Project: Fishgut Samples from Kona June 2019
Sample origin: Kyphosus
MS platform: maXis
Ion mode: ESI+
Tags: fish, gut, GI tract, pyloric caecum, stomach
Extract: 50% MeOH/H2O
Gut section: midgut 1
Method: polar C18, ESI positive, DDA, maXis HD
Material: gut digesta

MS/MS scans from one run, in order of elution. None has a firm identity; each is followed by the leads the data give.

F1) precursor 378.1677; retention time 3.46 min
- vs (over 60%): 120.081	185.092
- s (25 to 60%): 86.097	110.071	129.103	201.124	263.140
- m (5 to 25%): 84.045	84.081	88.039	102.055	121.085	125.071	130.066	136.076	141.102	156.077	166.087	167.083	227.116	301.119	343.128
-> By mass alone: 166.087 C9H12NO2+, 136.076 C8H10NO+, 130.066 C9H8N+, 129.103 C6H13N2O+, 125.071 C6H9N2O+, 120.081 C8H10N+, 110.071 C5H8N3+, 102.055 C4H8NO2+, 88.039 C3H6NO2+, 86.097 C5H12N+, 84.081 C5H10N+, 84.045 C4H6NO+. Often a marker: 136.076 (tyrosine immonium), 120.081 (phenylalanine immonium), 110.071 (histidine immonium); isomers are possible.

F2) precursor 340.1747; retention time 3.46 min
- vs (over 60%): 120.081 [C8H10N+]	201.124
- s (25 to 60%): 86.097 [C5H12N+]	156.103 [C8H14NO2+]	175.119
- m (5 to 25%): 88.040 [C3H6NO2+]	96.080 [C6H10N+]	102.055 [C4H8NO2+]	110.072	116.071 [C5H10NO2+]	121.084	129.103	130.097	141.103	154.062	158.093	183.113	202.127	227.103	249.124	269.124	304.161
-> Ion formula probably C15H27NNaO6+. This ion alone may not settle the call.

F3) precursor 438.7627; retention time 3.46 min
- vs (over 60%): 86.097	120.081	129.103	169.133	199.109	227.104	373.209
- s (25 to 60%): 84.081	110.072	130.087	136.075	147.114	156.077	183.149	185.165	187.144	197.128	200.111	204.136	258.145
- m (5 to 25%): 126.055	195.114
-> By mass alone: 156.077 C6H10N3O2+, 147.114 C6H15N2O2+, 130.087 C6H12NO2+, 129.103 C6H13N2O+, 126.055 C6H8NO2+, 120.081 C8H10N+, 110.072 C5H8N3+, 86.097 C5H12N+, 84.081 C5H10N+. Often a marker: 120.081 (phenylalanine immonium), 110.072 (histidine immonium), 86.097 (leucine or isoleucine immonium); isomers are possible.

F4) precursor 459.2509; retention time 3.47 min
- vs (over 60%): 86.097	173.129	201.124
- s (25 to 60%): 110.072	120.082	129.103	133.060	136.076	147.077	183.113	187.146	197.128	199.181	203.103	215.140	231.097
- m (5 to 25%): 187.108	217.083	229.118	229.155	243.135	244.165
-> By mass alone: 173.129 C8H17N2O2+, 147.077 C5H11N2O3+, 136.076 C8H10NO+, 129.103 C6H13N2O+, 120.082 C8H10N+, 110.072 C5H8N3+, 86.097 C5H12N+. Often a marker: 136.076 (tyrosine immonium), 120.082 (phenylalanine immonium), 110.072 (histidine immonium); isomers are possible.

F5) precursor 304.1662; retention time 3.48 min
- vs (over 60%): 188.071 [C11H10NO2+]
- s (25 to 60%): 146.060 [C9H8NO+]
- m (5 to 25%): 110.071 [C5H8N3+]	120.081 [C8H10N+]	132.082 [C9H10N+]	144.081 [C10H10N+]	159.092 [C10H11N2+]	189.074	205.097 [C11H13N2O2+ (C5H9NO lost)]
- w (up to 5%): 170.061 [C11H8NO+]
-> Tentatively Val-trp, CC(C)C(N)C(=O)NC(Cc1c[nH]c2ccccc12)C(=O)O or a related isomer (C16H21N3O3, [M+H]+). Class: Carboxylic acids and derivatives.
Structure candidates for C16H21N3O3 [M+H]+, most likely first: Val-trp, CC(C)C(N)C(=O)NC(Cc1c[nH]c2ccccc12)C(=O)O: 0.63; 2-(2-aminopentanoylamino)-3-(1H-indol-3-yl)propanoic acid, CCCC(N)C(=O)NC(Cc1c[nH]c2ccccc12)C(=O)O: 0.07; tryptophylvaline, CC(C)C(NC(=O)C(N)Cc1c[nH]c2ccccc12)C(=O)O: 0.04; none of these: 0.26

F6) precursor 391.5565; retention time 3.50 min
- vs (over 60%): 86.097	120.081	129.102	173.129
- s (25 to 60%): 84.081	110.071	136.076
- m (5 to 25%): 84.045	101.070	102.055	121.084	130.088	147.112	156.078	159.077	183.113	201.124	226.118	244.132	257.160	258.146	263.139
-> By mass alone: 173.129 C8H17N2O2+, 159.077 C6H11N2O3+, 136.076 C8H10NO+, 129.102 C6H13N2O+, 120.081 C8H10N+, 110.071 C5H8N3+, 102.055 C4H8NO2+, 86.097 C5H12N+, 84.081 C5H10N+, 84.045 C4H6NO+. Often a marker: 136.076 (tyrosine immonium), 120.081 (phenylalanine immonium), 110.071 (histidine immonium); isomers are possible.

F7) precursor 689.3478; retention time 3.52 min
- vs (over 60%): 228.135 [C10H18N3O3+]	343.161
- s (25 to 60%): 200.139 [C9H18N3O2+]
- m (5 to 25%): 86.097 [C5H12N+]	183.114 [C9H15N2O2+]	199.108 [C9H15N2O3+]	201.124 [C9H17N2O3+]	211.109	215.141	216.098 [C8H14N3O4+]	217.081 [C6H11N5O4+•]	229.122 [C13H15N3O+•]	234.108 [C8H16N3O5+]	243.135 [C11H19N2O4+]	284.127 [C13H14N7O+]	326.138	344.165	401.240	428.248	444.205 [C13H30N7O10+]	456.245	671.335 [C28H47N8O11+ (H2O lost)]
-> Likely formula C28H48N8O12 ([M+H]+, ion C28H49N8O12+).

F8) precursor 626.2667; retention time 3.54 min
- vs (over 60%): 201.124 [C9H17N2O3+]	623.031
- s (25 to 60%): 217.083 [C8H13N2O5+]	229.118 [C10H17N2O4+]	624.033
- m (5 to 25%): 86.097 [C5H12N+]	120.081 [C8H10N+]	136.075 [C8H10NO+]	171.077 [C7H11N2O3+]	182.082 [C9H12NO3+]	183.113 [C9H15N2O2+]	189.088 [C7H13N2O4+]	202.128	245.077 [C9H13N2O6+]	297.109 [C13H17N2O6+]	312.155 [C14H22N3O5+]	330.166 [C14H24N3O6+]	398.154	541.011
- w (up to 5%): 199.072 [C8H11N2O4+]	251.105	445.193 [C18H29N4O9+]
-> Tentatively CC(C)CC(NC(=O)C(N)CC(=O)O)C(=O)NC(C(=O)NC(CC(=O)O)C(=O)NC(Cc1ccc(O)cc1)C(=O)O)C(C)O or a related isomer (C27H39N5O12, [M+H]+). Class: Polypeptides.
Structure candidates for C27H39N5O12 [M+H]+, most likely first: CC(C)CC(NC(=O)C(N)CC(=O)O)C(=O)NC(C(=O)NC(CC(=O)O)C(=O)NC(Cc1ccc(O)cc1)C(=O)O)C(C)O: 0.56; none of these: 0.44
